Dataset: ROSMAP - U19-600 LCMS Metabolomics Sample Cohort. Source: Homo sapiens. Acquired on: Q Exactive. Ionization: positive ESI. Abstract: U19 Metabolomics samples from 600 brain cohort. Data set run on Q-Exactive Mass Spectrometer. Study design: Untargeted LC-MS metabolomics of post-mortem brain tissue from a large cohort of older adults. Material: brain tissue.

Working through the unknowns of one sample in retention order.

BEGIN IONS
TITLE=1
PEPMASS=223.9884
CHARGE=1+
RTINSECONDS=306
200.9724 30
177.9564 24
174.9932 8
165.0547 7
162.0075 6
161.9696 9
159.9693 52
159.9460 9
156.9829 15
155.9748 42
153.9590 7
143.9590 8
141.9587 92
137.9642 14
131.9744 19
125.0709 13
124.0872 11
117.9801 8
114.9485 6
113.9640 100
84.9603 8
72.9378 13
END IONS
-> Likely inorganic or metal-containing ion. Estimated probability 0.80.

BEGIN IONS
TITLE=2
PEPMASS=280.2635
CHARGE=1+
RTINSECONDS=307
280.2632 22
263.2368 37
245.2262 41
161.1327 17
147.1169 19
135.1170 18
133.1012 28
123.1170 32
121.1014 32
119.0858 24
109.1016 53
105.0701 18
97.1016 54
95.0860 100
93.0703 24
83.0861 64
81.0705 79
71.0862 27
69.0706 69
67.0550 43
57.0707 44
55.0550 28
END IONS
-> Tentatively the lipid FA 18:2 amide (C18H33NO, [M+H]+). Estimated probability 0.66.
Assigned peaks: m/z 55.0550 C4H7+ | m/z 57.0707 C4H9+ | m/z 67.0550 C5H7+ | m/z 69.0706 C5H9+ | m/z 71.0862 C5H11+ | m/z 81.0705 C6H9+ | m/z 83.0861 C6H11+ | m/z 93.0703 C7H9+ | m/z 95.0860 C7H11+ | m/z 97.1016 C7H13+ | m/z 105.0701 C8H9+ | m/z 109.1016 C8H13+ | m/z 119.0858 C9H11+ | m/z 121.1014 C9H13+ | m/z 123.1170 C9H15+ | m/z 133.1012 C10H13+ | m/z 135.1170 C10H15+ | m/z 147.1169 C11H15+ | m/z 245.2262 C18H29+ (H2O + NH3 lost) | m/z 263.2368 C18H31O+ (NH3 lost) | m/z 280.2632 C18H34NO+ precursor

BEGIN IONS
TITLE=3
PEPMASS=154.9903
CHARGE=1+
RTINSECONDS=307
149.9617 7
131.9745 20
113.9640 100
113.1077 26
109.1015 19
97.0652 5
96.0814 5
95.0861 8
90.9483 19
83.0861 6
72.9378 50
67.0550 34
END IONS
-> Likely iron adduct ion: FeC4H7N2O+. Estimated probability 0.94.

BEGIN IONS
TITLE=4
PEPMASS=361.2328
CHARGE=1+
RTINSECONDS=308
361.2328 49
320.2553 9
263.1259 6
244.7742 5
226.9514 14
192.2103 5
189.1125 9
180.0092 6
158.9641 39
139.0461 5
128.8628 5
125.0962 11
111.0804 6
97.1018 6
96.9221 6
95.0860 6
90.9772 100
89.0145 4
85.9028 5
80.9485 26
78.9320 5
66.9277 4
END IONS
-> By mass alone: 125.0962 C8H13O+, 111.0804 C7H11O+, 97.1018 C7H13+, 95.0860 C7H11+. Formula: undetermined. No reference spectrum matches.

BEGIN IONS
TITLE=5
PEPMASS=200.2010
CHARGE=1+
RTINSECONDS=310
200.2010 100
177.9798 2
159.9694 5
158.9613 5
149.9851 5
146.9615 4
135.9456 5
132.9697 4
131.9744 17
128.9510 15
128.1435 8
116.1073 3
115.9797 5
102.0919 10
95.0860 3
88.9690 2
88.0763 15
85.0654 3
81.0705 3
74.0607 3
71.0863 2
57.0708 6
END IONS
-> Likely formula C12H25NO ([M+H]+, ion C12H26NO+).

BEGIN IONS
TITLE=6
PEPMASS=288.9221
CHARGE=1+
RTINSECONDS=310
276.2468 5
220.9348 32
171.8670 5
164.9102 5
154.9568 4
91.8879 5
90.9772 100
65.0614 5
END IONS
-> Likely inorganic or metal-containing ion. Estimated probability 0.80.

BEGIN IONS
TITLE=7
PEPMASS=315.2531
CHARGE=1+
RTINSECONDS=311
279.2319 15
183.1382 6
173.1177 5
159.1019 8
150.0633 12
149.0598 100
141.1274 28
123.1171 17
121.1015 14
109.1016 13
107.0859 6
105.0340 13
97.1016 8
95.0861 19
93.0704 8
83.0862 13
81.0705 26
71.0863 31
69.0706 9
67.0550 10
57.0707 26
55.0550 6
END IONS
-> Ion formula C18H35O4+; adduct and structure open. Estimated probability 0.98.
Assigned peaks: m/z 55.0550 C4H7+ | m/z 57.0707 C4H9+ | m/z 67.0550 C5H7+ | m/z 69.0706 C5H9+ | m/z 71.0863 C5H11+ | m/z 81.0705 C6H9+ | m/z 83.0862 C6H11+ | m/z 93.0704 C7H9+ | m/z 95.0861 C7H11+ | m/z 97.1016 C7H13+ | m/z 105.0340 C7H5O+ | m/z 107.0859 C8H11+ | m/z 109.1016 C8H13+ | m/z 121.1015 C9H13+ | m/z 123.1171 C9H15+ | m/z 141.1274 C9H17O+ | m/z 159.1019 C8H15O3+ | m/z 173.1177 C9H17O3+ | m/z 183.1382 C11H19O2+ | m/z 279.2319 C18H31O2+ (2 H2O lost)

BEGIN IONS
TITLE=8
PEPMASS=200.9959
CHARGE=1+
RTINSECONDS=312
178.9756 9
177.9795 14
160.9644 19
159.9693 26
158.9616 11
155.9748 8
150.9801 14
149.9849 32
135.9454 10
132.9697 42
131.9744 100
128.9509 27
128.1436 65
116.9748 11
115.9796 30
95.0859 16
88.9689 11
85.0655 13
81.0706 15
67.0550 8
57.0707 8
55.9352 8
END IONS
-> Likely inorganic or metal-containing ion. Estimated probability 0.80.

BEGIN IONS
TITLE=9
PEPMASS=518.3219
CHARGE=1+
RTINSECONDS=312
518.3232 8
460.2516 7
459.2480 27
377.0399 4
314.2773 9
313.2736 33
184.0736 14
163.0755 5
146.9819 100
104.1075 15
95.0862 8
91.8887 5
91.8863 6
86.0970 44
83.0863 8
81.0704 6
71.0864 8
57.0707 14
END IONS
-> Probably LPC 16:0, C24H50NO7P, as [M+Na]+. Estimated probability 0.70.
Assigned peaks: m/z 57.0707 C4H9+ | m/z 71.0864 C5H11+ | m/z 81.0704 C6H9+ | m/z 83.0863 C6H11+ | m/z 86.0970 C5H12N+ | m/z 95.0862 C7H11+ | m/z 104.1075 C5H14NO+ | m/z 146.9819 C2H5NaO4P+ | m/z 163.0755 C10H11O2+ | m/z 518.3232 C24H50NNaO7P+ precursor

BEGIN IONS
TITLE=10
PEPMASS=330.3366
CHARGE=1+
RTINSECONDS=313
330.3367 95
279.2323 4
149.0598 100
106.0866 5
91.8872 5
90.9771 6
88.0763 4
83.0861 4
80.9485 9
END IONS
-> Likely formula C20H40O2 ([M+NH4]+, ion C20H44NO2+).

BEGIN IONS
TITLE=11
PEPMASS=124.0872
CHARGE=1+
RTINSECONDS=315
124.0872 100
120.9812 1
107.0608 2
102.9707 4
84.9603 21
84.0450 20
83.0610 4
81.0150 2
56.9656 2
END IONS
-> Ion formula probably C6H10N3+. A better scan would help confirm this.

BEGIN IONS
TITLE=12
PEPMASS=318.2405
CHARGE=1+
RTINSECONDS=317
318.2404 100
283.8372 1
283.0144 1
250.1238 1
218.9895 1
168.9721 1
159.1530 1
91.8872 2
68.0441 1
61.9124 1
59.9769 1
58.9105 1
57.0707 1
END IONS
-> Ion formula C18H33NNaO2+; adduct and structure open. This ion alone may not settle the call.

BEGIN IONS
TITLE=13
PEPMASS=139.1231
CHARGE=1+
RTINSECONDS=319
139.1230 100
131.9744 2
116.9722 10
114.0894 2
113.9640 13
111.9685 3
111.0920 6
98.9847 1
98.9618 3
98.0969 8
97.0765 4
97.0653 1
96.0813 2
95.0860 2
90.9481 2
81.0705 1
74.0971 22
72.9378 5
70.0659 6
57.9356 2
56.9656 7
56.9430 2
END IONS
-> Ion formula probably C8H15N2+. The call may need more than this one scan. Estimated probability 0.73.
Assigned peaks: m/z 70.0659 C4H8N+ (C4H7N lost) | m/z 74.0971 C4H12N+ (C4H3N lost) | m/z 81.0705 C6H9+ (C2H6N2 lost) | m/z 95.0860 C7H11+ (CH4N2 lost) | m/z 96.0813 C6H10N+ (C2H5N lost) | m/z 97.0765 C5H9N2+ (C3H6 lost) | m/z 98.0969 C6H12N+ (C2H3N lost) | m/z 111.0920 C6H11N2+ (C2H4 lost) | m/z 139.1230 C8H15N2+ precursor

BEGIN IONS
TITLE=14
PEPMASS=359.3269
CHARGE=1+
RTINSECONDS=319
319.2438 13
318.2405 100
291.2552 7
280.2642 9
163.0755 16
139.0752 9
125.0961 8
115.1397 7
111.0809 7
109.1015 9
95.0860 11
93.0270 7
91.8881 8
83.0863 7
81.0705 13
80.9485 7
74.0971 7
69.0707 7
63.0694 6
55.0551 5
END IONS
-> Ion formula probably C20H43N2O3+. This ion alone may not settle the call. Much of the strong signal is not assigned to this ion.

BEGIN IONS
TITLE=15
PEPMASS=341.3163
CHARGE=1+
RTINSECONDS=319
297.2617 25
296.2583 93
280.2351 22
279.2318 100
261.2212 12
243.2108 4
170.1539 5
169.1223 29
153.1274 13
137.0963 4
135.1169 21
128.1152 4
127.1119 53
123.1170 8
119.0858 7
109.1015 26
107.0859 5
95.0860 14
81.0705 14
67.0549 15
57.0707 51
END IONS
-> Ion formula probably C20H41N2O2+.
